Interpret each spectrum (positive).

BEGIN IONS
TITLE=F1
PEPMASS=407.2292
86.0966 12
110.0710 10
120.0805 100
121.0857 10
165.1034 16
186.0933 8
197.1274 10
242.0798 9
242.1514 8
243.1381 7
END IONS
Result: Tentatively Phe-Gln-Leu, CC(C)CC(NC(=O)C(CCC(N)=O)NC(=O)C(N)Cc1ccccc1)C(=O)O or a related isomer (C20H30N4O5, [M+H]+). Likely class: Polypeptides. Estimated probability 0.52. Eluted at 209 s.
Structure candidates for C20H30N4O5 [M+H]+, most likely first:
  Phe-Gln-Leu, CC(C)CC(NC(=O)C(CCC(N)=O)NC(=O)C(N)Cc1ccccc1)C(=O)O, p=0.15
  Phe-Gln-Ile, CCC(C)C(NC(=O)C(CCC(N)=O)NC(=O)C(N)Cc1ccccc1)C(=O)O, p=0.08
  other, p=0.77
Peak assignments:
  243.1381 C16H19O2+ loss of C4H12N4O3
  120.0805 C8H10N+
  110.0710 C5H8N3+
  86.0966 C5H12N+

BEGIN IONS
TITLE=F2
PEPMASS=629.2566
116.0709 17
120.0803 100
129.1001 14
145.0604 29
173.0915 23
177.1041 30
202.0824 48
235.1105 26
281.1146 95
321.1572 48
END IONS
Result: Small ions: 145.0604 C5H9N2O3+, 120.0803 C8H10N+, 116.0709 C5H10NO2+. Eluted at 214 s.

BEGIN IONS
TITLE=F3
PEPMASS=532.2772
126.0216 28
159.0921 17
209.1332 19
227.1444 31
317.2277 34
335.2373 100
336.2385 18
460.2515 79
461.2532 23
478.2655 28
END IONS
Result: Small ions: 159.0921 C10H11N2+. Eluted at 225 s.

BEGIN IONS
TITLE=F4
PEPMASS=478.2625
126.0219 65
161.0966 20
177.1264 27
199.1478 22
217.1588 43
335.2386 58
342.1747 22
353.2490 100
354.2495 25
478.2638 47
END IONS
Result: Ion C26H40NO5S+, likely [M+H]+ of C26H39NO5S; structure open. Eluted at 311 s.

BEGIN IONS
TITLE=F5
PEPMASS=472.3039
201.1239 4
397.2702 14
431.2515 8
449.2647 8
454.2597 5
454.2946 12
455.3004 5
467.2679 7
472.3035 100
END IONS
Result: Tentatively glycodeoxycholic acid, CC(CCC(=O)NCC(=O)O)C1CCC2C3CCC4CC(O)CCC4(C)C3CC(O)C12C or a related isomer (C26H43NO5, [M+Na]+). Eluted at 330 s.

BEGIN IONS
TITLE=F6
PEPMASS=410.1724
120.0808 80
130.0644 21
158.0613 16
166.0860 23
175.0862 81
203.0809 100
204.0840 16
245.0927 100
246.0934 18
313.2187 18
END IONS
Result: Ion C22H24N3O5+, likely [M+H]+ of C22H23N3O5; structure open. Likely class: Carboxylic acids and derivatives. Estimated probability 0.79. Eluted at 243 s.
Structure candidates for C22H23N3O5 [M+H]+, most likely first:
  O=C(CC1NC(=O)C(Cc2ccccc2)NC1=O)NC(Cc1ccccc1)C(=O)O (in silico), p=0.17
  other, p=0.83
Peak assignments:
  245.0927 C13H13N2O3+ loss of C9H11NO2
  203.0809 C11H11N2O2+
  175.0862 C10H11N2O+
  166.0860 C9H12NO2+
  130.0644 C9H8N+
  120.0808 C8H10N+

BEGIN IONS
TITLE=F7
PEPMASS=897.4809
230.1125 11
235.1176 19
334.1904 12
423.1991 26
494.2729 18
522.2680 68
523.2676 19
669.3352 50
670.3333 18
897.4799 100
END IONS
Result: Not annotated. Eluted at 219 s.

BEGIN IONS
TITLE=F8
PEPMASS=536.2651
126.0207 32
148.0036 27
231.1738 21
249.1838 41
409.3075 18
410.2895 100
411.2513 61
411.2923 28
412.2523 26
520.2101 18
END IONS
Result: Ion C26H43NNaO7S+, likely [M+Na]+ of C26H43NO7S; structure open. Likely class: Steroids and steroid derivatives. Estimated probability 0.76. Eluted at 271 s.
Structure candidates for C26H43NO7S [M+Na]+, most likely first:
  7-oxo-taurodeoxycholate, CC(CCC(=O)NCCS(=O)(=O)O)C1CCC2C3C(=O)CC4CC(O)CCC4(C)C3CC(O)C12C, p=0.23
  other, p=0.77
Peak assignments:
  411.2513 C24H36NaO4+ loss of C2H7NO3S
  410.2895 C23H40NO5+ loss of C3H3NaO2S
  231.1738 C16H23O+

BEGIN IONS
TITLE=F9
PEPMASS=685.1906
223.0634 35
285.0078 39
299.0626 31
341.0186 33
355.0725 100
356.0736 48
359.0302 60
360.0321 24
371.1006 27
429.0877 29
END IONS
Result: Reads as siloxane background ion. Estimated probability 0.95. Eluted at 572 s.

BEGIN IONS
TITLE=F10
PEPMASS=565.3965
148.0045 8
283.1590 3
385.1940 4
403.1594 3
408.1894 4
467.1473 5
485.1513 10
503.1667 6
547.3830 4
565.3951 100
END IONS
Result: Best ion formula, uncertain: C30H53N4O6+. A better scan would help confirm this. Eluted at 267 s.

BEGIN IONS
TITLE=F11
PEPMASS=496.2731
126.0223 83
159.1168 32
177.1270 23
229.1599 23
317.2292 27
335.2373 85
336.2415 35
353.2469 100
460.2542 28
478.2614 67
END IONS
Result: Ion C26H42NO6S+, likely [M+H]+ of C26H41NO6S; structure open. Likely class: Steroids and steroid derivatives. Estimated probability 0.89. Eluted at 262 s.
Structure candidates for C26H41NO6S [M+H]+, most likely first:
  CC(CCC(=O)NCCS(=O)(=O)O)C1CCC2C3CCC4CC(=O)CCC4(C)C3=CC(O)C12C (in silico), p=0.10
  CC(CCC(=O)NCCS(=O)(=O)O)C1CCC2C3C(=O)C=C4CC(O)CCC4(C)C3CCC12C (in silico), p=0.04
  CC(CCC(=O)NCCS(=O)(=O)O)C1CCC2C3=C(C(=O)CC21C)C1(C)CCC(O)CC1CC3 (in silico), p=0.04
  other, p=0.82
Peak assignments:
  478.2614 C26H40NO5S+ loss of H2O
  353.2469 C24H33O2+ loss of C2H9NO4S
  335.2373 C24H31O+ loss of C2H11NO5S
  317.2292 C21H33S+ loss of C5H9NO6
  177.1270 C12H17O+
  159.1168 C12H15+
  126.0223 C2H8NO3S+

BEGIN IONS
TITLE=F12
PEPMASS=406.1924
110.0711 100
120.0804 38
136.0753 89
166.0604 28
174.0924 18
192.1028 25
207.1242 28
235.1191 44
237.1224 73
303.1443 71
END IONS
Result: Small ions: 136.0753 C8H10NO+, 120.0804 C8H10N+, 110.0711 C5H8N3+. Eluted at 218 s.

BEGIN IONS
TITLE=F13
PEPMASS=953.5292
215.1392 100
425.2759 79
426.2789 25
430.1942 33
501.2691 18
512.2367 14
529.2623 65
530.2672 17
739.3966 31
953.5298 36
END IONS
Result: Tentatively CC(C)CC(NC(=O)C(N)CC(N)=O)C(=O)NC(CCC(=O)O)C(=O)NC(C(=O)NC(CO)C(=O)N1CCCC1C(=O)N1CCCC1C(=O)NC(C(=O)NC(C(=O)O)C(C)C)C(C)C)C(C)C or a related isomer (C43H72N10O14, [M+H]+). Estimated probability 0.51. Eluted at 229 s.
Peak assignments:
  953.5298 C43H73N10O14+ precursor
  215.1392 C10H19N2O3+

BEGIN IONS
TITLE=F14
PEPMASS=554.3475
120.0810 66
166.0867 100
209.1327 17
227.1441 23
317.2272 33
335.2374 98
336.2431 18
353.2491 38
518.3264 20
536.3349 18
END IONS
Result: Ion C33H48NO6+, likely [M+H]+ of C33H47NO6; structure open. Likely class: Steroids and steroid derivatives. Estimated probability 0.87. Eluted at 324 s.
Structure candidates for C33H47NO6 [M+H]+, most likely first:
  CC(CCC(=O)NC(Cc1ccccc1)C(=O)O)C1CCC2C3C(=O)CC4CC(O)CCC4(C)C3CC(O)C12C (in silico), p=0.20
  other, p=0.80
Peak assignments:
  518.3264 C33H44NO4+ loss of 2 H2O
  335.2374 C24H31O+
  317.2272 C24H29+
  227.1441 C16H19O+
  209.1327 C16H17+
  166.0867 C9H12NO2+
  120.0810 C8H10N+

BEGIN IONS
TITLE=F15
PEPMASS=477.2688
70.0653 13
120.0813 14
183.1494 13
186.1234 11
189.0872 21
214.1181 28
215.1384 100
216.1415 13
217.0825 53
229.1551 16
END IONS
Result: Small ions: 120.0813 C8H10N+, 70.0653 C4H8N+. Eluted at 230 s.

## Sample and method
Organism: Acinonyx jubatus
Instrument: maXis
Preparation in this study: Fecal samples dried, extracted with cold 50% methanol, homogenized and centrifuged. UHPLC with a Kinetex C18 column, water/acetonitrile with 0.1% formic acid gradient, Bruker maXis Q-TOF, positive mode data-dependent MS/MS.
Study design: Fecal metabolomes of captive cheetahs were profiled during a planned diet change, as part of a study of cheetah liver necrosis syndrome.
Material: feces
Method: C18 UHPLC, maXis Q-TOF, positive mode
Treatment: diet transition phase 2
Extract: 50% methanol
Project: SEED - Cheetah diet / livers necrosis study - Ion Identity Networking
Tags: cheetah, liver, diet, food, fecal
